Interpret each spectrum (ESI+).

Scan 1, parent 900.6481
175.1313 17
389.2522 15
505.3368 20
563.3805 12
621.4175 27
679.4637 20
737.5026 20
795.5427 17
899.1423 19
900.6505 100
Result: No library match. No formula scored well. Retention 9.3 min.

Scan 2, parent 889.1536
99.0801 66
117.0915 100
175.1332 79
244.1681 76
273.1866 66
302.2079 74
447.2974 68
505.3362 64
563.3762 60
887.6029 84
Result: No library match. No formula scored well. Fragments with one fitting formula: 117.0915 C6H13O2+. Retention 9.4 min.

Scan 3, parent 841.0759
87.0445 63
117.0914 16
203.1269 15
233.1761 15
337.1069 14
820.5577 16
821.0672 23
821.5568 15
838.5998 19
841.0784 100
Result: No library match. No formula scored well. Neutral losses: HF to 821.0672. Fragments with one fitting formula: 117.0914 C6H13O2+, 87.0445 C4H7O2+. Retention 9.2 min.

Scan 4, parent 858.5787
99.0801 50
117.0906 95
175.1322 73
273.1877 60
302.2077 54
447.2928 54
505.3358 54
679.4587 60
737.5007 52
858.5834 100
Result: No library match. No formula scored well. Retention 9.2 min.

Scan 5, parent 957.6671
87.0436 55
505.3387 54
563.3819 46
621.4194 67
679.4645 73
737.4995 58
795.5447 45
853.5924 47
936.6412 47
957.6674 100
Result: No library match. No formula scored well. Fragments with one fitting formula: 87.0436 C4H7O2+. Retention 9.9 min.

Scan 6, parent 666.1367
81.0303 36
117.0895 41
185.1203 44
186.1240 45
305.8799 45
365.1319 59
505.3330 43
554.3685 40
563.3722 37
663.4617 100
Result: Likely inorganic or metal-containing ion. A better scan would help confirm this. Retention 9.9 min.

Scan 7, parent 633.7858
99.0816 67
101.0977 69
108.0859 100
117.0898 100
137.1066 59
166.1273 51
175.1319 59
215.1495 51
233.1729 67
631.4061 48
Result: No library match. No formula scored well. Fragments with one fitting formula: 137.1066 C8H13N2+. Retention 9.8 min.

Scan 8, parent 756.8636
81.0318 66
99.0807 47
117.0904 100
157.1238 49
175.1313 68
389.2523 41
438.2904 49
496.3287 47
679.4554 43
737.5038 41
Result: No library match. No formula scored well. Fragments with one fitting formula: 99.0807 C6H11O+. Retention 9.4 min.

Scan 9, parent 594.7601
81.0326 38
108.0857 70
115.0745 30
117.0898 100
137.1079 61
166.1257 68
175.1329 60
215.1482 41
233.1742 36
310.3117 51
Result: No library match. No formula scored well. Fragments with one fitting formula: 137.1079 C8H13N2+. Retention 9.3 min.

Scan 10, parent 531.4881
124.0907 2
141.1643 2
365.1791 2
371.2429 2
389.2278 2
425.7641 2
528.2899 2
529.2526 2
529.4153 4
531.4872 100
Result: The ion is C32H64N2NaO2+. Another ion of the same compound would help confirm this. Retention 9.7 min.

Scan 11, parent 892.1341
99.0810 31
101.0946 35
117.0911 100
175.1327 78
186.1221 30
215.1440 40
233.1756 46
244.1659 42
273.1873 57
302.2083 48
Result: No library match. No formula scored well. Fragments with one fitting formula: 117.0911 C6H13O2+, 99.0810 C6H11O+. Retention 9.3 min.

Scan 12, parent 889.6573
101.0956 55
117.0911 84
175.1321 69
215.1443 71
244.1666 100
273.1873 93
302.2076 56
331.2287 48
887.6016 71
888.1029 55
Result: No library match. No formula scored well. Fragments with one fitting formula: 117.0911 C6H13O2+. Retention 9.4 min.

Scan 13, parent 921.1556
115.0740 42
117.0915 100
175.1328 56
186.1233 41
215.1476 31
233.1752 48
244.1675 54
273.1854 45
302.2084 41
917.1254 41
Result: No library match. No formula scored well. Fragments with one fitting formula: 117.0915 C6H13O2+. Retention 9.5 min.

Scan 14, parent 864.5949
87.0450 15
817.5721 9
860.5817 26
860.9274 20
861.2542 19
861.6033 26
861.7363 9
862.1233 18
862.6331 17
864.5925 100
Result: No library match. No formula scored well. Retention 9.8 min.

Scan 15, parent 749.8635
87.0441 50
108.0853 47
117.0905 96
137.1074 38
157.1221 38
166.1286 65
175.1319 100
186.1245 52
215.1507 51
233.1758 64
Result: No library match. No formula scored well. Fragments with one fitting formula: 137.1074 C8H13N2+, 87.0441 C4H7O2+. Retention 9.4 min.

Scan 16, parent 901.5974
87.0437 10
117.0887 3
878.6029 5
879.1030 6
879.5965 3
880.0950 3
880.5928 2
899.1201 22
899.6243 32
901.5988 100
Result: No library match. No formula scored well. Fragments with one fitting formula: 87.0437 C4H7O2+. Retention 9.5 min.

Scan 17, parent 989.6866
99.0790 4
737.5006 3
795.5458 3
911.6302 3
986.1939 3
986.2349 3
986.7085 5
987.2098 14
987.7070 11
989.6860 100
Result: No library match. No formula scored well. Retention 9.9 min.

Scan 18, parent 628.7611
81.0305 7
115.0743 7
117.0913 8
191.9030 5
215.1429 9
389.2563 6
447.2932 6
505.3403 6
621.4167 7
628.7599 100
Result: Likely inorganic or metal-containing ion. A better scan would help confirm this. Retention 9.5 min.

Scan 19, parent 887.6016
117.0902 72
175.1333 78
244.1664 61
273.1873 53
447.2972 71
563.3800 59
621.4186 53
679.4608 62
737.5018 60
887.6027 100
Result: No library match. No formula scored well. Retention 9.4 min.

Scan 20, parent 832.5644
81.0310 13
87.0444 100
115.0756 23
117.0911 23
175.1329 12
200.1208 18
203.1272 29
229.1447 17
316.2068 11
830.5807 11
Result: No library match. No formula scored well. Fragments with one fitting formula: 117.0911 C6H13O2+, 115.0756 C6H11O2+, 87.0444 C4H7O2+. Retention 9.2 min.

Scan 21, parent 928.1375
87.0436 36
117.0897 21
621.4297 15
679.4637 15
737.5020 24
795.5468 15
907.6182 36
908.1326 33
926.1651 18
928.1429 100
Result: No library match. No formula scored well. Neutral losses: HF to 908.1326. Fragments with one fitting formula: 87.0436 C4H7O2+. Retention 9.7 min.

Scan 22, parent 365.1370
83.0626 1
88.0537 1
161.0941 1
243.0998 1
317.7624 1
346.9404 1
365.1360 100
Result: Ion formula probably C20H22NaO5+. A better scan would help confirm this. Retention 9.5 min.

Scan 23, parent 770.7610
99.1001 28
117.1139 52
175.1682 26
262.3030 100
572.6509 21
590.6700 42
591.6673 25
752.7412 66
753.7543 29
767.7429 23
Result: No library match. No formula scored well. Fragments with one fitting formula: 117.1139 C4H13N4+. Retention 9.6 min.

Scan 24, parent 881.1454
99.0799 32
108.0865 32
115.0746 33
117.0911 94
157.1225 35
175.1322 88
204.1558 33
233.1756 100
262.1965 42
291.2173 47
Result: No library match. No formula scored well. Fragments with one fitting formula: 157.1225 C9H17O2+, 117.0911 C6H13O2+. Retention 9.3 min.

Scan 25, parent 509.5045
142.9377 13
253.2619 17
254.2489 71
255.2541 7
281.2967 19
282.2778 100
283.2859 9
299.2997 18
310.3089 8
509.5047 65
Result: [M+H]+ of C32H64N2O2; a weak lead is N-[2-(tetradecanoylamino)ethyl]hexadecanamide, CCCCCCCCCCCCCCCC(=O)NCCNC(=O)CCCCCCCCCCCCC or something close to it. A better scan would help confirm this. Retention 9.7 min.
Candidates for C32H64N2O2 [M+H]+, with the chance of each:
N-[2-(tetradecanoylamino)ethyl]hexadecanamide, CCCCCCCCCCCCCCCC(=O)NCCNC(=O)CCCCCCCCCCCCC (0.61)
something else (0.39)

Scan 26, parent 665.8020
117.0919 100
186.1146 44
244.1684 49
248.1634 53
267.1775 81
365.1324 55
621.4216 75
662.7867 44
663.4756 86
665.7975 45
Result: Likely inorganic or metal-containing ion. A better scan would help confirm this. Retention 9.9 min.

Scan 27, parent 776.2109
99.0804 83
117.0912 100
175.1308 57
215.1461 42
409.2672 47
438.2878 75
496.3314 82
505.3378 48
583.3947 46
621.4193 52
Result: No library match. No formula scored well. Fragments with one fitting formula: 117.0912 C6H13O2+, 99.0804 C6H11O+. Retention 9.9 min.

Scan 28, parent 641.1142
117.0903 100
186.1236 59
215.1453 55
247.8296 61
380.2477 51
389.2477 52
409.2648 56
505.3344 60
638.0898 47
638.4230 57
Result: Ion formula probably C30H25O16+. A better scan would help confirm this. Some main peaks are unassigned, so the spectrum may be mixed. Retention 9.8 min.

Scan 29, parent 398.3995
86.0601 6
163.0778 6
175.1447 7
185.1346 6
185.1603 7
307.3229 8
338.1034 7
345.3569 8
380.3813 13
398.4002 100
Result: Ion formula probably C25H52NO2+. Retention 9.2 min.

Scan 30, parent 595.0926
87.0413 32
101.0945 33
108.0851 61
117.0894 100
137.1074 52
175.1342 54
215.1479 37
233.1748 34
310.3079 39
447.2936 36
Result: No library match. No formula scored well. Fragments with one fitting formula: 137.1074 C8H13N2+. Retention 9.3 min.

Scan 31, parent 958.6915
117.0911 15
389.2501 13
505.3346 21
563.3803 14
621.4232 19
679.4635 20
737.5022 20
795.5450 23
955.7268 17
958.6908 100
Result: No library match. No formula scored well. Fragments with one fitting formula: 117.0911 C6H13O2+. Retention 9.8 min.

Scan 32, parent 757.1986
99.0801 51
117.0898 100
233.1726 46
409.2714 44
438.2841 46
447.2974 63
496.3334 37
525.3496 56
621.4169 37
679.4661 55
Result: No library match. No formula scored well. Retention 9.4 min.

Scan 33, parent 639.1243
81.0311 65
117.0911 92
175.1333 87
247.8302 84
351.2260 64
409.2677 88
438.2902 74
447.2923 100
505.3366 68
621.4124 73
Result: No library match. No formula scored well. Fragments with one fitting formula: 117.0911 C6H13O2+. Retention 9.8 min.

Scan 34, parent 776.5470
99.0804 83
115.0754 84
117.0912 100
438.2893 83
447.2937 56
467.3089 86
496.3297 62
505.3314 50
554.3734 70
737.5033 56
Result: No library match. No formula scored well. Fragments with one fitting formula: 117.0912 C6H13O2+, 115.0754 C6H11O2+. Retention 9.8 min.

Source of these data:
Source: Homo sapiens
Mass spectrometer: maXis
Material: feces
Project: Danone fermentation study
